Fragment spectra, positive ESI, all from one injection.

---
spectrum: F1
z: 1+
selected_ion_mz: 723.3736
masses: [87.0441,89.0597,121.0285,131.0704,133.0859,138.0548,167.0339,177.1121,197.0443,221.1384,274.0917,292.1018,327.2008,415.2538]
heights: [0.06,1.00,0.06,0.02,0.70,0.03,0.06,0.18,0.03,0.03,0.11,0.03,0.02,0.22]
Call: Small ions: 89.0597 C4H9O2+, 87.0441 C4H7O2+. Often a marker: 89.0597 (polyethylene glycol unit); isomers are possible. No formula scored well. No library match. Elutes at 132 s.

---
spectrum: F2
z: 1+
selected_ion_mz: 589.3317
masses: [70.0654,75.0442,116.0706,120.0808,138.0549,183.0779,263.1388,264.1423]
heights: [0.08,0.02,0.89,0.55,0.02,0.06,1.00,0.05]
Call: Small ions: 120.0808 C8H10N+, 116.0706 C5H10NO2+, 70.0654 C4H8N+. Often a marker: 120.0808 (phenylalanine immonium); isomers are possible. No formula scored well. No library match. Elutes at 129 s.

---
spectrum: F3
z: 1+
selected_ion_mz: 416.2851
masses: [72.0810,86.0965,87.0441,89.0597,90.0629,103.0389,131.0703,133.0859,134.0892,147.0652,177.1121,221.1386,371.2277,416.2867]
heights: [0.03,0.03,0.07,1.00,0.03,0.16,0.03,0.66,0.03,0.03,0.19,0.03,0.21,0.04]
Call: Ion C18H42NO9+, likely [M+NH4]+ of C18H38O9; structure open. Class: Organooxygen compounds. Estimated probability 0.84. Elutes at 140 s.
Annotated peaks: 416.2867 precursor; 371.2277 C16H35O9+; 177.1121 C8H17O4+; 103.0389 C4H7O3+; 89.0597 C4H9O2+; 87.0441 C4H7O2+
Ranked candidates for C18H38O9 [M+NH4]+: 3,6,9,12,15,18,21,24-octaoxahexacosan-1-ol, CCOCCOCCOCCOCCOCCOCCOCCOCCO, p=41%; not listed, p=59%

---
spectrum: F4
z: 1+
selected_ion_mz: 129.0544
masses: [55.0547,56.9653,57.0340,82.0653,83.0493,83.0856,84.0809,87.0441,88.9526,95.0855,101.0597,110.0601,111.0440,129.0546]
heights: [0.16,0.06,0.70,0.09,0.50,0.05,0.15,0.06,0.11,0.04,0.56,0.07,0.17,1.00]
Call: Precursor loses H2O to 111.0440, CO to 101.0597, CH2O2 to 83.0493, C2H2O3 to 55.0547. Small ions: 111.0440 C6H7O2+, 101.0597 C5H9O2+, 87.0441 C4H7O2+, 83.0493 C5H7O+, 57.0340 C3H5O+, 55.0547 C4H7+. No formula scored well. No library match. Elutes at 145 s.

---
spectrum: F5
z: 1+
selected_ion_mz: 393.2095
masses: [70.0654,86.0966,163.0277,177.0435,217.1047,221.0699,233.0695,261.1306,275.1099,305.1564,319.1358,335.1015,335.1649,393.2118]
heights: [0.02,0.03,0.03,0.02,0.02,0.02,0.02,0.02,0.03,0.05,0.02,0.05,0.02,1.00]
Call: Small ions: 86.0966 C5H12N+, 70.0654 C4H8N+. Often a marker: 86.0966 (leucine or isoleucine immonium), 70.0654 (proline immonium); isomers are possible. No formula scored well. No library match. Elutes at 133 s.

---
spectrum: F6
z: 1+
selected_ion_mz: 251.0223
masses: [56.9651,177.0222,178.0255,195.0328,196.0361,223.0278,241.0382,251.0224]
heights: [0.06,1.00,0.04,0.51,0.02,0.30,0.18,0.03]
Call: Reads as calcium adduct ion (CaC10H11O5+). Estimated probability 0.95. Elutes at 131 s.

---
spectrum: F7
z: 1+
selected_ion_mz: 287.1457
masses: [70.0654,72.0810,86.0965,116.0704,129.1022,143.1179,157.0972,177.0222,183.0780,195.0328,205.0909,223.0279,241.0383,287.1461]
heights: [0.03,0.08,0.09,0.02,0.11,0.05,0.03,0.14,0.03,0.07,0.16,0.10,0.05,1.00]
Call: Small ions: 116.0704 C5H10NO2+, 86.0965 C5H12N+, 72.0810 C4H10N+, 70.0654 C4H8N+. Often a marker: 86.0965 (leucine or isoleucine immonium), 70.0654 (proline immonium); isomers are possible. No formula scored well. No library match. Elutes at 132 s.

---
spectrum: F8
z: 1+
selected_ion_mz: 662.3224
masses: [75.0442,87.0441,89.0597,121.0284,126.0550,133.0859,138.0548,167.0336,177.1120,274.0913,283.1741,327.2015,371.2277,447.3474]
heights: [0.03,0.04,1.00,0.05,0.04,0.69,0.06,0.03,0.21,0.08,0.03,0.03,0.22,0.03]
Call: Ion formula probably C25H53NNaO17+. This ion alone may not settle the call. Estimated probability 0.70. Elutes at 130 s.
Annotated peaks: 371.2277 C16H35O9+; 274.0913 C11H16NO7+; 177.1120 C8H17O4+; 138.0548 C7H8NO2+; 121.0284 C7H5O2+; 89.0597 C4H9O2+

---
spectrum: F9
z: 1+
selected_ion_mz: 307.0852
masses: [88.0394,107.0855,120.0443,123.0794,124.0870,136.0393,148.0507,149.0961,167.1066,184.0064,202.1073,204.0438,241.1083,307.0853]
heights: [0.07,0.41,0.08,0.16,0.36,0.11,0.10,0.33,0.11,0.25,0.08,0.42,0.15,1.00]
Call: Tentatively Cc1cc(C)nc(NS(=O)(=O)c2ccc(NC=O)cc2)n1 (C13H14N4O3S, [M+H]+). Class: Benzene and substituted derivatives. Estimated probability 0.65. Elutes at 136 s.
Annotated peaks: 307.0853 precursor; 241.1083 C13H13N4O+; 204.0438 C6H10N3O3S+; 184.0064 C7H6NO3S+; 149.0961 C10H13O+; 148.0507 C7H6N3O+; 136.0393 C7H6NO2+; 124.0870 C6H10N3+; 123.0794 C6H9N3+•; 120.0443 C7H6NO+; 107.0855 C8H11+; 88.0394 C3H6NO2+
Ranked candidates for C13H14N4O3S [M+H]+: Cc1cc(C)nc(NS(=O)(=O)c2ccc(NC=O)cc2)n1, p=65%; not listed, p=35%

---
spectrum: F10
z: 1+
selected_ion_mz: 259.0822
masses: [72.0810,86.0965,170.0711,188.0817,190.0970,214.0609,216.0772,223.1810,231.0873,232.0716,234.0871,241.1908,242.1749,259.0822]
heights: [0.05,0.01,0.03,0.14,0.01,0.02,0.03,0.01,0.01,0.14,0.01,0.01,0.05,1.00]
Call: Ion C12H11N4O3+, likely [M+H]+ of C12H10N4O3; structure open. Class: Pteridines and derivatives. Estimated probability 0.82. Elutes at 138 s.
Annotated peaks: 259.0822 precursor; 232.0716 C11H10N3O3+; 231.0873 C11H11N4O2+; 216.0772 C11H10N3O2+; 214.0609 C11H8N3O2+; 188.0817 C10H10N3O+; 170.0711 C10H8N3+
Ranked candidates for C12H10N4O3 [M+H]+: 11-hydroxylumichrome, Cc1cc2nc3[nH]c(=O)[nH]c(=O)c3nc2cc1CO, p=17%; 8-methoxy-7-methyl-1H-benzo[g]pteridine-2,4-dione, COc1cc2nc3[nH]c(=O)[nH]c(=O)c3nc2cc1C, p=4%; 8-(hydroxymethyl)-7-methyl-1H-benzo[g]pteridine-2,4-dione, Cc1cc2nc3c(=O)[nH]c(=O)nc-3[nH]c2cc1CO (in silico), p=3%; not listed, p=76%

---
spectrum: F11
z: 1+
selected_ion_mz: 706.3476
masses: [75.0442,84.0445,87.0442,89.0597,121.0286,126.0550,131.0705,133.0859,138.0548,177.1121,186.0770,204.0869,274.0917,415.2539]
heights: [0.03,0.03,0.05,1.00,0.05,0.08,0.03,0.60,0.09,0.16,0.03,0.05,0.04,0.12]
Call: Small ions: 138.0548 C7H8NO2+, 126.0550 C6H8NO2+, 89.0597 C4H9O2+, 87.0442 C4H7O2+. Often a marker: 89.0597 (polyethylene glycol unit); isomers are possible. Tentative formulas, best first: C29H56NO18+ (97% of fragment height). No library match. Elutes at 139 s.

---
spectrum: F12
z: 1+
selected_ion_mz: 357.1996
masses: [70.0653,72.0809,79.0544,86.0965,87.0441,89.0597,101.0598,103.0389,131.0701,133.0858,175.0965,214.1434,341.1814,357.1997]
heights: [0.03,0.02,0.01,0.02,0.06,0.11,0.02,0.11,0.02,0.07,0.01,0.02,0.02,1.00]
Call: Small ions: 131.0701 C6H11O3+, 103.0389 C4H7O3+, 101.0598 C5H9O2+, 89.0597 C4H9O2+, 87.0441 C4H7O2+, 86.0965 C5H12N+, 79.0544 C6H7+, 72.0809 C4H10N+, 70.0653 C4H8N+. Often a marker: 89.0597 (polyethylene glycol unit), 86.0965 (leucine or isoleucine immonium), 70.0653 (proline immonium); isomers are possible. No formula scored well. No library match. Elutes at 135 s.

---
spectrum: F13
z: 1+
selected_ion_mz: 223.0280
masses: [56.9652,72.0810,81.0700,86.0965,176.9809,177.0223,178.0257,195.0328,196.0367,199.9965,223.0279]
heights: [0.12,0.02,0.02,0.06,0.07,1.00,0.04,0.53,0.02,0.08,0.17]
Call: Reads as calcium adduct ion (CaC9H11O4+). Estimated probability 0.56. Elutes at 133 s.

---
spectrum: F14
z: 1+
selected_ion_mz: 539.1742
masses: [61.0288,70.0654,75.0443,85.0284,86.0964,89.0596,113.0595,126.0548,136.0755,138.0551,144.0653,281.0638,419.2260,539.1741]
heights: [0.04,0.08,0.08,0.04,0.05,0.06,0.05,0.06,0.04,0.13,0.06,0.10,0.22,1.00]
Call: Small ions: 144.0653 C6H10NO3+, 138.0551 C7H8NO2+, 126.0548 C6H8NO2+, 89.0596 C4H9O2+, 86.0964 C5H12N+, 85.0284 C4H5O2+, 75.0443 C3H7O2+, 70.0654 C4H8N+, 61.0288 C2H5O2+. Often a marker: 89.0596 (polyethylene glycol unit), 86.0964 (leucine or isoleucine immonium), 70.0654 (proline immonium); isomers are possible. No formula scored well. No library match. Elutes at 137 s.

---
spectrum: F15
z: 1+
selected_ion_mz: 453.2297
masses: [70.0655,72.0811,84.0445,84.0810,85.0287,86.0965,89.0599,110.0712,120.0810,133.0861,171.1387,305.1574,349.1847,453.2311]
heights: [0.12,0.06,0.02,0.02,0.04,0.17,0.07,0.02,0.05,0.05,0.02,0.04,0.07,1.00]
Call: Small ions: 171.1387 C10H19O2+, 120.0810 C8H10N+, 110.0712 C5H8N3+, 89.0599 C4H9O2+, 86.0965 C5H12N+, 85.0287 C4H5O2+, 84.0810 C5H10N+, 84.0445 C4H6NO+, 72.0811 C4H10N+, 70.0655 C4H8N+. Often a marker: 120.0810 (phenylalanine immonium), 89.0599 (polyethylene glycol unit), 86.0965 (leucine or isoleucine immonium); isomers are possible. No formula scored well. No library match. Elutes at 140 s.

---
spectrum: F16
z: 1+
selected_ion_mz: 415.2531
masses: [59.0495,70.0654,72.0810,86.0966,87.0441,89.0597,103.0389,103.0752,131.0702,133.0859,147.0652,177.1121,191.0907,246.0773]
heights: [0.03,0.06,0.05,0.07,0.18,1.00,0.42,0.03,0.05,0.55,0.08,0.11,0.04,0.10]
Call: Tentatively Nonaethylene glycol, OCCOCCOCCOCCOCCOCCOCCOCCOCCO (C18H38O10, [M+H]+). Class: Organooxygen compounds. Estimated probability 0.59. Elutes at 134 s.
Annotated peaks: 191.0907 C8H15O5+; 177.1121 C8H17O4+; 147.0652 C6H11O4+; 131.0702 C6H11O3+; 103.0389 C4H7O3+; 89.0597 C4H9O2+; 87.0441 C4H7O2+
Ranked candidates for C18H38O10 [M+H]+: Nonaethylene glycol, OCCOCCOCCOCCOCCOCCOCCOCCOCCO, p=59%; not listed, p=41%

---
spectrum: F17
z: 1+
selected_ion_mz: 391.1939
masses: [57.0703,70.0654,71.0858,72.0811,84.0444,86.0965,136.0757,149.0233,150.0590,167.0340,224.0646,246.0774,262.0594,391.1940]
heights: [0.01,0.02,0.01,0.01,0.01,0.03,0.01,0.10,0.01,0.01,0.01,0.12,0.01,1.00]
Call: Small ions: 136.0757 C8H10NO+, 86.0965 C5H12N+, 84.0444 C4H6NO+, 72.0811 C4H10N+, 71.0858 C5H11+, 70.0654 C4H8N+, 57.0703 C4H9+. Often a marker: 86.0965 (leucine or isoleucine immonium); isomers are possible. No formula scored well. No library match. Elutes at 135 s.

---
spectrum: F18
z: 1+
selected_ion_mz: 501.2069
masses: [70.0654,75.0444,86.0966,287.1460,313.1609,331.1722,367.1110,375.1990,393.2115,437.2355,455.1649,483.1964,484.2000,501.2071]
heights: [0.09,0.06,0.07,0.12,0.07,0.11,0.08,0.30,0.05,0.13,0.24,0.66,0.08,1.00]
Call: Precursor loses H2O to 483.1964, C2H6O to 455.1649. Small ions: 86.0966 C5H12N+, 75.0444 C3H7O2+, 70.0654 C4H8N+. Tentative formulas, best first: C26H31ClFN4O3+ (96% of fragment height). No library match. Elutes at 134 s.

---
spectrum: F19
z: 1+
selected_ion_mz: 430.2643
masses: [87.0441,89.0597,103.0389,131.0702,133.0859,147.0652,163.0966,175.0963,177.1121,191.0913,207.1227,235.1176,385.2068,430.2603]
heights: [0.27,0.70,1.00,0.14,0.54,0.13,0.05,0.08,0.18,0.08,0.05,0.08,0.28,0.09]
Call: Tentatively CCOC(=O)COCCOCCOCCOCCOCCOCCOCCO (C18H36O10, [M+NH4]+). Class: Carboxylic acids and derivatives. Estimated probability 0.68. Elutes at 138 s.
Annotated peaks: 430.2603 precursor; 385.2068 C16H33O10+; 235.1176 C10H19O6+; 207.1227 C9H19O5+; 191.0913 C8H15O5+; 177.1121 C8H17O4+; 175.0963 C8H15O4+; 163.0966 C7H15O4+; 147.0652 C6H11O4+; 131.0702 C6H11O3+; 103.0389 C4H7O3+; 89.0597 C4H9O2+; 87.0441 C4H7O2+
Ranked candidates for C18H36O10 [M+NH4]+: CCOC(=O)COCCOCCOCCOCCOCCOCCOCCO, p=68%; COC(=O)CCOCCOCCOCCOCCOCCOCCOCCO, p=5%; not listed, p=27%

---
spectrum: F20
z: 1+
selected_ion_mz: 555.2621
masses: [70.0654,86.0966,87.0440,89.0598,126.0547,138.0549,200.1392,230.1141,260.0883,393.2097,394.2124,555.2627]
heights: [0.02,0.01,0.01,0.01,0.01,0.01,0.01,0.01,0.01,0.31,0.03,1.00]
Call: Ion C22H44NaO14+, likely [M+Na]+ of C22H44O14; structure open. Estimated probability 0.77. Elutes at 135 s.
Annotated peaks: 555.2627 precursor; 393.2097 C16H34NaO9+
Ranked candidates for C22H44O14 [M+Na]+: OCCOCCOCCOCCOCCOCCOCCOCCOC1OC(CO)C(O)C(O)C1O (in silico), p=18%; not listed, p=82%

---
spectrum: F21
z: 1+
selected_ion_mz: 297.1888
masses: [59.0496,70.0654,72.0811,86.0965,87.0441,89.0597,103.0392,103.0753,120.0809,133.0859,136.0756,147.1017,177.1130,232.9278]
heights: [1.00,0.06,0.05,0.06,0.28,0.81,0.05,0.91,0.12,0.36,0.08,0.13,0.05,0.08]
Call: Small ions: 103.0753 C5H11O2+, 89.0597 C4H9O2+, 87.0441 C4H7O2+, 86.0965 C5H12N+, 72.0811 C4H10N+, 70.0654 C4H8N+, 59.0496 C3H7O+. Often a marker: 89.0597 (polyethylene glycol unit); isomers are possible. No formula scored well. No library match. Elutes at 141 s.

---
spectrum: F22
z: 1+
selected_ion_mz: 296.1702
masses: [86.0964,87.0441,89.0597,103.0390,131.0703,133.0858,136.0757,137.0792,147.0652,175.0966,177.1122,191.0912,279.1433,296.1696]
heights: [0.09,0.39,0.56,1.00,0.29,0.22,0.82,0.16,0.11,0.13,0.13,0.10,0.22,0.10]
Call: Ion formula probably C12H26NO7+. Estimated probability 0.75. Elutes at 129 s.
Annotated peaks: 296.1696 precursor; 279.1433 C12H23O7+; 191.0912 C8H15O5+; 177.1122 C8H17O4+; 175.0966 C8H15O4+; 147.0652 C6H11O4+; 131.0703 C6H11O3+; 103.0390 C4H7O3+; 89.0597 C4H9O2+; 87.0441 C4H7O2+

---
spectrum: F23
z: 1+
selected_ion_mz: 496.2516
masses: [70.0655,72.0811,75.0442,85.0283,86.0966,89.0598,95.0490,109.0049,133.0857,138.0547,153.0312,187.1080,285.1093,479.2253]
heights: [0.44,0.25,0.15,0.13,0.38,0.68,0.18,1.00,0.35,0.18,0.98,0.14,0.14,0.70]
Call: Ion formula probably C18H43NO12P+. Estimated probability 0.83. Elutes at 137 s.
Annotated peaks: 479.2253 C18H40O12P+; 153.0312 C4H10O4P+; 109.0049 C2H6O3P+; 95.0490 C6H7O+; 89.0598 C4H9O2+; 85.0283 C4H5O2+; 75.0442 C3H7O2+

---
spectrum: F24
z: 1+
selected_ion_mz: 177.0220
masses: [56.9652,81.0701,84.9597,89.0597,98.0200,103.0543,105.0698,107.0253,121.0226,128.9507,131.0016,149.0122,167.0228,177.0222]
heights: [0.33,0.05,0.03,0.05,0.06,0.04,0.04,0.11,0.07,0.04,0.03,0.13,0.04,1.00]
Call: Reads as calcium adduct ion (CaC8H9O2+). Estimated probability 0.67. Elutes at 132 s.

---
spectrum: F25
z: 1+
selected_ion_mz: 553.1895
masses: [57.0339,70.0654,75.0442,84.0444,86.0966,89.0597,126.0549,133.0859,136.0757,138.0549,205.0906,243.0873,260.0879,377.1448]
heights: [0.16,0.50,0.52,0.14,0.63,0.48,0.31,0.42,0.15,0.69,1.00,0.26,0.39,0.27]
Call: Small ions: 138.0549 C7H8NO2+, 136.0757 C8H10NO+, 126.0549 C6H8NO2+, 89.0597 C4H9O2+, 86.0966 C5H12N+, 84.0444 C4H6NO+, 75.0442 C3H7O2+, 70.0654 C4H8N+, 57.0339 C3H5O+. Often a marker: 89.0597 (polyethylene glycol unit), 86.0966 (leucine or isoleucine immonium), 70.0654 (proline immonium); isomers are possible. No formula scored well. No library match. Elutes at 141 s.

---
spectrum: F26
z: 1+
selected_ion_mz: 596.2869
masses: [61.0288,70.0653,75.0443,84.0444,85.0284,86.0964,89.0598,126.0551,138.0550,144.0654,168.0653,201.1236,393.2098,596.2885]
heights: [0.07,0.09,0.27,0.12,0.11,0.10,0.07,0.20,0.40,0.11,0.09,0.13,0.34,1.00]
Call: Ion formula probably C24H47NNaO14+. This ion alone may not settle the call. Estimated probability 0.69. Elutes at 139 s.
Annotated peaks: 596.2885 precursor; 393.2098 C16H34NaO9+; 168.0653 C8H10NO3+; 144.0654 C6H10NO3+; 138.0550 C7H8NO2+; 126.0551 C6H8NO2+; 89.0598 C4H9O2+; 86.0964 C5H12N+; 85.0284 C4H5O2+; 84.0444 C4H6NO+; 75.0443 C3H7O2+; 70.0653 C4H8N+; 61.0288 C2H5O2+

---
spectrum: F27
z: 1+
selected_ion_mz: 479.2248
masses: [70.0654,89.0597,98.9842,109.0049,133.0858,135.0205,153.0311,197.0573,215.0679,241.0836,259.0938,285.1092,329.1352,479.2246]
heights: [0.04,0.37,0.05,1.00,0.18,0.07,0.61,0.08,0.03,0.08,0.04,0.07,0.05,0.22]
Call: Ion C18H40O12P+, likely [M+H]+ of C18H39O12P; structure open. Estimated probability 0.90. Elutes at 136 s.
Annotated peaks: 479.2246 precursor; 329.1352 C12H26O8P+; 285.1092 C10H22O7P+; 241.0836 C8H18O6P+; 197.0573 C6H14O5P+; 153.0311 C4H10O4P+; 135.0205 C4H8O3P+; 109.0049 C2H6O3P+; 98.9842 H4O4P+; 89.0597 C4H9O2+
Ranked candidates for C18H39O12P [M+H]+: O=P(O)(O)CCOCCOCCOCCOCCOCCOCCOCCOCCO (in silico), p=16%; tris[2-[2-(2-hydroxyethoxy)ethoxy]ethyl] phosphite, OCCOCCOCCOP(OCCOCCOCCO)OCCOCCOCCO, p=10%; not listed, p=74%

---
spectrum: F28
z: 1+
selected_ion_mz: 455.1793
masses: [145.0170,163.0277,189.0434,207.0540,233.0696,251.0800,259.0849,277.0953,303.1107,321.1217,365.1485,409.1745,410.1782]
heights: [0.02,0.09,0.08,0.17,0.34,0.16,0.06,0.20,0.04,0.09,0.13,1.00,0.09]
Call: Reads as metal adduct ion. Estimated probability 0.56. Elutes at 142 s.

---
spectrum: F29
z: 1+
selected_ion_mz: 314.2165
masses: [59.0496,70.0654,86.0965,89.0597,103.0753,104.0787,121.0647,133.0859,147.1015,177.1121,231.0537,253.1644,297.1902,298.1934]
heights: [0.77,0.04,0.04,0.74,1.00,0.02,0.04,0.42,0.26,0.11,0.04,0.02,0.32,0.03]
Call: [M+NH4]+ of C13H28O7, probably hexaethylene glycol monomethyl ether, COCCOCCOCCOCCOCCOCCO. Estimated probability 0.78. Elutes at 140 s.
Annotated peaks: 297.1902 C13H29O7+; 147.1015 C7H15O3+ (*CCOCCOCCOC); 103.0753 C5H11O2+ (*CCOCCOC); 89.0597 C4H9O2+; 59.0496 C3H7O+
Ranked candidates for C13H28O7 [M+NH4]+: hexaethylene glycol monomethyl ether, COCCOCCOCCOCCOCCOCCO, p=78%; not listed, p=22%

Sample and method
Species: Homo sapiens
Instrument: Q Exactive
Study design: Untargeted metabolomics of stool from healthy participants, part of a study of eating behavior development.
This injection: clinical group: healthy; material: stool; method: C18 RP-UHPLC, Q Exactive, positive mode; extract: ethanol-water (9:1)
Project: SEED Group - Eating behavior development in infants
